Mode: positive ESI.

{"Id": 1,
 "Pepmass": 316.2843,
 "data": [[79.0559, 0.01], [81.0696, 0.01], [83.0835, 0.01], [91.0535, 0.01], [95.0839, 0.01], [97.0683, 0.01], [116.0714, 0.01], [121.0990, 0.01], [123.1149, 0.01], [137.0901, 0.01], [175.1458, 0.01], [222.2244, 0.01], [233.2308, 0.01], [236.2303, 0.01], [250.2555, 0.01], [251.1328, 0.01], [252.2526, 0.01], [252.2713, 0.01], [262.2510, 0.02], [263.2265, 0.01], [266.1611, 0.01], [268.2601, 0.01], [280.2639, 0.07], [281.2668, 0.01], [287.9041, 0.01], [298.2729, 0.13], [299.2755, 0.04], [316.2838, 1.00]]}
Ion C18H38NO3+, likely [M+H]+ of C18H37NO3; structure open. RT = 6.3 min.
Possible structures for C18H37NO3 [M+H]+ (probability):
  20% Prosopine, CC(O)CCCCCCCCCCC1CCC(O)C(CO)N1
  80% something else
Assigned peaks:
  81.0696 = C6H9+
  91.0535 = C7H7+
  280.2639 = C18H34NO+
  298.2729 = C18H36NO2+
  316.2838 = precursor

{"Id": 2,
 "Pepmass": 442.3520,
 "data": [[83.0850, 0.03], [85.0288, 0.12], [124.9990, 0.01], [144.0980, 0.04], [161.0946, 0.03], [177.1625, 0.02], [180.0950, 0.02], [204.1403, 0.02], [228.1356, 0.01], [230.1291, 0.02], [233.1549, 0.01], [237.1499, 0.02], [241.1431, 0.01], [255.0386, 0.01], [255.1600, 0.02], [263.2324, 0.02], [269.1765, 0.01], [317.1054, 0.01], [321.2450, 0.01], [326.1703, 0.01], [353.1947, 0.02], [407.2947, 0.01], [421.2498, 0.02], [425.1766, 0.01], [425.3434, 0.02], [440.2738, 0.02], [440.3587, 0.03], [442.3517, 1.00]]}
Ion formula probably C25H48NO5+. RT = 6.1 min

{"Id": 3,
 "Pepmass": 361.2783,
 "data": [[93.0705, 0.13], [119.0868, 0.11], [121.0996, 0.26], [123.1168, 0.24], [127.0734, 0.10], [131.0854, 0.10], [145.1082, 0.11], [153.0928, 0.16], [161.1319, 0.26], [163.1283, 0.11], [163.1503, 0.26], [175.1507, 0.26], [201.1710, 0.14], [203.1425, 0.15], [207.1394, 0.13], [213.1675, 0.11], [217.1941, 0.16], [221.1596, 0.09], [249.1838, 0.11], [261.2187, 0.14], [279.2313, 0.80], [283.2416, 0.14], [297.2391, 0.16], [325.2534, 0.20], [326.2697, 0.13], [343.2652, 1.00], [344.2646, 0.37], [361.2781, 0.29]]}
Fragments with one fitting formula: 161.1319 C12H17+, 145.1082 C5H13N4O+, 131.0854 C10H11+, 123.1168 C9H15+. No formula scored well. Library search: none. RT = 6.2 min

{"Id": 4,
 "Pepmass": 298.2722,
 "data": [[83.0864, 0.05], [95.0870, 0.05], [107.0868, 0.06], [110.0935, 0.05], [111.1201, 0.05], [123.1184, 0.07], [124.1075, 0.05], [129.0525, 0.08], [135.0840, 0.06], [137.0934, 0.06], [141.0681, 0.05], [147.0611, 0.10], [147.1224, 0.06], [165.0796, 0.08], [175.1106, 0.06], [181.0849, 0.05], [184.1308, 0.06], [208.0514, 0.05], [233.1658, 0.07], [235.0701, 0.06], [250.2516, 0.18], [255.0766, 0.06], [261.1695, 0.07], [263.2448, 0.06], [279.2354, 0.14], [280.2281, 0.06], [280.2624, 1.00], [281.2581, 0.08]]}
Ion C18H36NO2+, likely [M+H]+ of C18H35NO2; structure open. A better scan would help confirm this. RT = 6.4 min.
Assigned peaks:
  250.2516 = C17H32N+
  280.2624 = C18H34NO+

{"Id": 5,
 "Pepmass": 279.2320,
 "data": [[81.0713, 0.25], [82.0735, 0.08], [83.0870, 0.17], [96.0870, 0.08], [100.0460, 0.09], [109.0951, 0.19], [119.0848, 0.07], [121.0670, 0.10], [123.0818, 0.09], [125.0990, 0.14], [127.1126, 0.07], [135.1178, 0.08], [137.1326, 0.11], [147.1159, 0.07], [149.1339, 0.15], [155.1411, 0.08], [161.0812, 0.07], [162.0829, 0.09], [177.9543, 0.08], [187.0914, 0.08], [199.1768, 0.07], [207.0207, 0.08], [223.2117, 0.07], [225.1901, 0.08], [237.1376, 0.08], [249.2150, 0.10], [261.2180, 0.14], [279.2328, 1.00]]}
Composition C18H31O2+; not identified further. A better scan would help confirm this. RT = 6.1 min

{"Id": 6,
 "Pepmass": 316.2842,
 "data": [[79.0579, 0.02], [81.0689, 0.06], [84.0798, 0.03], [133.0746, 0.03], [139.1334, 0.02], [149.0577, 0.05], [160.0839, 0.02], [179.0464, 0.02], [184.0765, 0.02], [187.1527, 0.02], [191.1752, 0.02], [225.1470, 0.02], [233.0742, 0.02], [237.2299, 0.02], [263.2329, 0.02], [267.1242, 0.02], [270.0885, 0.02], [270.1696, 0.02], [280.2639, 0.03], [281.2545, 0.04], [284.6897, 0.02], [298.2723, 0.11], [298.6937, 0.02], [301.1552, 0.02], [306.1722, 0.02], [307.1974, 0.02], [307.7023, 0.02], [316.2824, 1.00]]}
Ion C18H38NO3+, likely [M+H]+ of C18H37NO3; structure open. RT = 6.3 min

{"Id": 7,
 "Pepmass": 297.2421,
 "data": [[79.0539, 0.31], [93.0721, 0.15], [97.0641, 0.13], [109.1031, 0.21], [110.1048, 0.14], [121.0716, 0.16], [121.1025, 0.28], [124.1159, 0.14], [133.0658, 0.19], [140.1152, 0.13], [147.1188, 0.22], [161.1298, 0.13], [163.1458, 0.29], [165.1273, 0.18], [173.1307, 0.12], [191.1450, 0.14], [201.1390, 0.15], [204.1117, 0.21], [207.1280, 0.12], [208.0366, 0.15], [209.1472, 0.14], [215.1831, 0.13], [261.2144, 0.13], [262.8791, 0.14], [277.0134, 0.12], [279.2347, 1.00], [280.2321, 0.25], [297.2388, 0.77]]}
Fragments with one fitting formula: 165.1273 C11H17O+, 79.0539 C6H7+. No formula scored well. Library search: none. RT = 6.1 min

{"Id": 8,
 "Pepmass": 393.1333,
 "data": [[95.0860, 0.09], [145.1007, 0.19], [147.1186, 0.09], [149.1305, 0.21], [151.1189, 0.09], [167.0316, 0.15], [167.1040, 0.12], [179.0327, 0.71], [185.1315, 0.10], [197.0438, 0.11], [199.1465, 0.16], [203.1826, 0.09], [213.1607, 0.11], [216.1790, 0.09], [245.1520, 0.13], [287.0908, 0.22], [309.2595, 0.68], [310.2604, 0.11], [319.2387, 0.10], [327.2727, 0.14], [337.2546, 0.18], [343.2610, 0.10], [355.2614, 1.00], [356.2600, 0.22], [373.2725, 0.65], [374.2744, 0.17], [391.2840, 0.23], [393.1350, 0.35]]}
Ion C23H21O6+, likely [M+H]+ of C23H20O6; structure open. Much of the strong signal is not assigned to this ion. RT = 6.2 min

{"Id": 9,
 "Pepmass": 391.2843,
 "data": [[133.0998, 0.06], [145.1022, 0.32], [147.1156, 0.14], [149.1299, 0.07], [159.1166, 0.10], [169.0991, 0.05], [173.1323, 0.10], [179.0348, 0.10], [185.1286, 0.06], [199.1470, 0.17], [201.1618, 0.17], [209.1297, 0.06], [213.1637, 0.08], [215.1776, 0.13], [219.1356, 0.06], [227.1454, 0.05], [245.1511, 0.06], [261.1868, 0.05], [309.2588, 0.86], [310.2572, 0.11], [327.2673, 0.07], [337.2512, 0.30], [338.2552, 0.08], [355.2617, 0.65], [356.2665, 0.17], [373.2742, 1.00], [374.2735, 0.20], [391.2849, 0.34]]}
Composition C24H39O4+; not identified further. A better scan would help confirm this. RT = 6.2 min.
Assigned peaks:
  147.1156 = C11H15+
  159.1166 = C12H15+
  173.1323 = C13H17+
  199.1470 = C15H19+
  213.1637 = C16H21+
  327.2673 = C23H35O+
  337.2512 = C24H33O+
  355.2617 = C24H35O2+
  373.2742 = C24H37O3+
  391.2849 = precursor

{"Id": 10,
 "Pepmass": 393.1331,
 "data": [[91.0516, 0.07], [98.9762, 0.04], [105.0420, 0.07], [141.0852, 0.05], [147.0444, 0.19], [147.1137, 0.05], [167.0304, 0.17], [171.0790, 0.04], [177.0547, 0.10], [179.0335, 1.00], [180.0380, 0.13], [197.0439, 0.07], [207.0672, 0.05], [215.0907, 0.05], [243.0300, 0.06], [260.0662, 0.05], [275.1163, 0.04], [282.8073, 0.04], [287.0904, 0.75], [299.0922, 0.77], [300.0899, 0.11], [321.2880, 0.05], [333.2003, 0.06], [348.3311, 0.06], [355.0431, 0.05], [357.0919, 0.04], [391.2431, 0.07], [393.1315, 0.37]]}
No formula scored well. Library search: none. RT = 6.4 min

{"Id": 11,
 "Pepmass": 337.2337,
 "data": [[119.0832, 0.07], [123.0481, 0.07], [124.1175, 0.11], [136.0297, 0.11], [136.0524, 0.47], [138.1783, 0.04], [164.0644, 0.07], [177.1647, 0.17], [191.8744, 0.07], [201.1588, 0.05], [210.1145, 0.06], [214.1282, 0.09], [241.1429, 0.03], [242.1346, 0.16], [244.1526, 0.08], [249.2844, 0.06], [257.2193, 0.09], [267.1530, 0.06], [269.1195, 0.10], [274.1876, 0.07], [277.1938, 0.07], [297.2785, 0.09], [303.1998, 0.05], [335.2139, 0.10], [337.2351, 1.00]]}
Ion formula probably C18H34NaO4+. This ion alone may not settle the call. RT = 6.1 min

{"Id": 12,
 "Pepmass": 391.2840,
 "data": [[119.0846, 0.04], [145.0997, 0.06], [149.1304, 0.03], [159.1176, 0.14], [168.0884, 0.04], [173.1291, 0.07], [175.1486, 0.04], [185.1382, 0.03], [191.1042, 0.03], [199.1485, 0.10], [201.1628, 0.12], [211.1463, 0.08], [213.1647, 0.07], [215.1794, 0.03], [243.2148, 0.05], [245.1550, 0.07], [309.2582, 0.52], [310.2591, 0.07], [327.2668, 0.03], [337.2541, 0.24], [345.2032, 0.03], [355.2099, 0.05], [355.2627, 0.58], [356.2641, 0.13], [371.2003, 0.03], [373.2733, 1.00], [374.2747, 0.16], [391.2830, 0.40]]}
Composition C24H39O4+; not identified further. A better scan would help confirm this. RT = 6.3 min.
Assigned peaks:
  199.1485 = C15H19+
  201.1628 = C15H21+
  309.2582 = C23H33+
  355.2627 = C24H35O2+
  373.2733 = C24H37O3+

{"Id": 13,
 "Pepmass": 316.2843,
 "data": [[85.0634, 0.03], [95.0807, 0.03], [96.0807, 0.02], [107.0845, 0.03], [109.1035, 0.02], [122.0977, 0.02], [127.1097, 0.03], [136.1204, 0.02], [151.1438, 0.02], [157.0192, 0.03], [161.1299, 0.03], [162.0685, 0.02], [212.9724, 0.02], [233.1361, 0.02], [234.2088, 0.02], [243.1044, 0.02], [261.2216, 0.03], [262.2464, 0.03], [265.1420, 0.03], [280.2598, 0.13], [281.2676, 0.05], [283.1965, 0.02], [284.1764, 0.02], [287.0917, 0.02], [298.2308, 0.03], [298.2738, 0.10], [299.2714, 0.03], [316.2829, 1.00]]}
Ion formula probably C18H38NO3+. RT = 6.2 min

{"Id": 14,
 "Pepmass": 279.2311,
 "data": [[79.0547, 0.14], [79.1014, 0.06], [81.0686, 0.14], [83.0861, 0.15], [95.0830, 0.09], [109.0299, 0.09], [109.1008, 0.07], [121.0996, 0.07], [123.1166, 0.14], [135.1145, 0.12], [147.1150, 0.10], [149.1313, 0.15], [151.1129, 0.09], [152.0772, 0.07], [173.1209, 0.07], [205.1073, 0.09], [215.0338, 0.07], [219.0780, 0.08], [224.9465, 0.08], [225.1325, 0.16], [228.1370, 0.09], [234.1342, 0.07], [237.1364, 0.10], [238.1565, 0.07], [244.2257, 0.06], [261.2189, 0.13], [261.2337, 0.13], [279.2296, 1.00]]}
Composition C18H31O2+; not identified further. RT = 6.1 min

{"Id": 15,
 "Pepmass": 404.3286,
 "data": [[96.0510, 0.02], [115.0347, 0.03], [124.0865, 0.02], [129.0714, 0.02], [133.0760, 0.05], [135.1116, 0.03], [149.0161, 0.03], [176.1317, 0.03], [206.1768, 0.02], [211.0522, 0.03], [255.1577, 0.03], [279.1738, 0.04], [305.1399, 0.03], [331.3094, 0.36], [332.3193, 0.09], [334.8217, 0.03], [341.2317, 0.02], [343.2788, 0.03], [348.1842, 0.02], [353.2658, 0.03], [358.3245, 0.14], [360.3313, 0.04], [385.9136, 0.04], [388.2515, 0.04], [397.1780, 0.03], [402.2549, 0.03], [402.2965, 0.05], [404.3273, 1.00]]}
Fragments with one fitting formula: 133.0760 C8H9N2+, 124.0865 C6H10N3+. No formula scored well. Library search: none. RT = 6.4 min

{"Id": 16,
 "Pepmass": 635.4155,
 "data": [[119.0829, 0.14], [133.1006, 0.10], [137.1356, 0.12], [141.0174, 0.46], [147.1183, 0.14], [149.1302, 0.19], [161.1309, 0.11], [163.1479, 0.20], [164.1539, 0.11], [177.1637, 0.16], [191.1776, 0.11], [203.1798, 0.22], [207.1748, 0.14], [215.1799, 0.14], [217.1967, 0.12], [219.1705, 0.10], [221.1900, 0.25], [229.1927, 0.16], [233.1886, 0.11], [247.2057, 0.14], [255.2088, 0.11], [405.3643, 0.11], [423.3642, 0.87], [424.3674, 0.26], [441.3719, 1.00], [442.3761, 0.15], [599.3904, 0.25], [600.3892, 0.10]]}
Ion C36H59O9+, likely [M+H]+ of C36H58O9; structure open. RT = 6.4 min.
Assigned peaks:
  133.1006 = C10H13+
  141.0174 = C6H5O4+
  163.1479 = C12H19+
  177.1637 = C13H21+
  203.1798 = C15H23+
  207.1748 = C14H23O+
  215.1799 = C16H23+
  221.1900 = C15H25O+
  233.1886 = C16H25O+
  247.2057 = C17H27O+
  441.3719 = C30H49O2+
  599.3904 = C36H55O7+

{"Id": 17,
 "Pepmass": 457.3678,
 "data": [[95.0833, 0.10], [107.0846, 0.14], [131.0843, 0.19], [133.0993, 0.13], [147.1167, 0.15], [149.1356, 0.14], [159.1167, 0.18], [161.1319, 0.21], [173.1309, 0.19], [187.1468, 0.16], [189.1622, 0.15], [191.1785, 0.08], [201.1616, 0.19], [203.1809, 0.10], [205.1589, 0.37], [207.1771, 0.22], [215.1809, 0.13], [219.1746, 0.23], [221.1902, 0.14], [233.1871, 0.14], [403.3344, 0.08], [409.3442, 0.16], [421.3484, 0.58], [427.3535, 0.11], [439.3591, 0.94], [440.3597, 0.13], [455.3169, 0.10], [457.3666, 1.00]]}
Composition C30H49O3+; not identified further. RT = 6.4 min

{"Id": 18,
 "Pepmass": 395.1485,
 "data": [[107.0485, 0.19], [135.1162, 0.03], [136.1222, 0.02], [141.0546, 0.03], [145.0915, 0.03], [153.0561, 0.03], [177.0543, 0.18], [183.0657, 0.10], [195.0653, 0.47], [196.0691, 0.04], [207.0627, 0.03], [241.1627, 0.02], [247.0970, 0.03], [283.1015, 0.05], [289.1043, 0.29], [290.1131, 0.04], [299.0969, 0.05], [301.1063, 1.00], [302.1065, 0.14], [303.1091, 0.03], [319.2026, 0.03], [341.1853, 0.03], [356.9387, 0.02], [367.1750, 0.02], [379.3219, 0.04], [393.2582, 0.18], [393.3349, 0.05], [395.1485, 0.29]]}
Ion formula probably C23H23O6+. A better scan would help confirm this. RT = 6.5 min.
Possible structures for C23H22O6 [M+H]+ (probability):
  11% COc1cc(O)c(Cc2ccccc2O)c(O)c1C(=O)CCc1ccc(O)cc1
  89% something else
Assigned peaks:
  107.0485 = C7H7O+
  177.0543 = C10H9O3+
  183.0657 = C9H11O4+
  195.0653 = C10H11O4+
  301.1063 = C17H17O5+
  395.1485 = precursor

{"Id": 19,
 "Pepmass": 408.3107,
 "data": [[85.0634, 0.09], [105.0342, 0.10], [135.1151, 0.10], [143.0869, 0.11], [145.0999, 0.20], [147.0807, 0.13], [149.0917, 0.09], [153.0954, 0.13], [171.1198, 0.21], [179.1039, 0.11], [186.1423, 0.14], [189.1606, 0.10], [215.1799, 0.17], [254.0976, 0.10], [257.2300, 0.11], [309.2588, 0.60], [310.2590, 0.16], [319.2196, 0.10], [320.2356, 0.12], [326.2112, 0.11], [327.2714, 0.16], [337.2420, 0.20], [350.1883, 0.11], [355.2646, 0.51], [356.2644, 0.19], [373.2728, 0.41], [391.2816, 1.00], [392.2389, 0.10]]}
Composition C24H42NO4+; not identified further. RT = 6.2 min

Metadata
Sample origin: Mus musculus
Instrument: maXis
Project: CalTech murine model autism study
Repository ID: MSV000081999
